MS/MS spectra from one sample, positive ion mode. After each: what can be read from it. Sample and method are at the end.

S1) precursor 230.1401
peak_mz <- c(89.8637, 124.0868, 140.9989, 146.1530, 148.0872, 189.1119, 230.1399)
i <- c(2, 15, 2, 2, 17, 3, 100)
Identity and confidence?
Ion formula C12H16N5+; adduct and structure open. This scan alone may not settle the call. Eluted at 6.9 min.
Fragment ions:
m/z 230.1399 C12H16N5+ precursor
m/z 148.0872 C8H10N3+ (loss of C4H6N2)
m/z 124.0868 C6H10N3+ (loss of C6H6N2)

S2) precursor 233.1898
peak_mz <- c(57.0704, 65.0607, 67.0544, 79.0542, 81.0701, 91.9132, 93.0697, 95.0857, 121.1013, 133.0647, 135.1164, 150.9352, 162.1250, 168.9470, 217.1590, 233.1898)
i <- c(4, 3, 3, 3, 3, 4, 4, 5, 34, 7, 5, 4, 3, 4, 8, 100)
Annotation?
Likely formula C16H24O ([M+H]+, ion C16H25O+). Eluted at 6.9 min.
Chance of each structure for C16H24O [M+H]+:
p-Octylacetophenone, CCCCCCCCc1ccc(C(C)=O)cc1, p=0.16
not listed, p=0.84
Fragment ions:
m/z 233.1898 C16H25O+ precursor
m/z 217.1590 C15H21O+ (loss of CH4)
m/z 135.1164 C10H15+ (loss of C6H10O)
m/z 133.0647 C9H9O+ (loss of C7H16)
m/z 121.1013 C9H13+ (loss of C7H12O)
m/z 95.0857 C7H11+ (loss of C9H14O)
m/z 93.0697 C7H9+ (loss of C9H16O)
m/z 81.0701 C6H9+ (loss of C10H16O)
m/z 79.0542 C6H7+ (loss of C10H18O)
m/z 67.0544 C5H7+ (loss of C11H18O)
m/z 57.0704 C4H9+ (loss of C12H16O)

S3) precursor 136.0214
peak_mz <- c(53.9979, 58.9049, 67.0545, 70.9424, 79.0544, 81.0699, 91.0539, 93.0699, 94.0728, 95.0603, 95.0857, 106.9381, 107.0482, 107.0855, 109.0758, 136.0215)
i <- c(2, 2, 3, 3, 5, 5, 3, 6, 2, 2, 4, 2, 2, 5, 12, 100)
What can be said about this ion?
Tentative composition C7H6NS+. Eluted at 7.0 min.

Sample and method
Instrument: Q Exactive
Study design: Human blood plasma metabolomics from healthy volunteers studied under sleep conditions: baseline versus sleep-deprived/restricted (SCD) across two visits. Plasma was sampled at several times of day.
Run details: method: C18 positive mode Q Exactive; run type: blank
Data set: ONR Primary - Human-Plasma
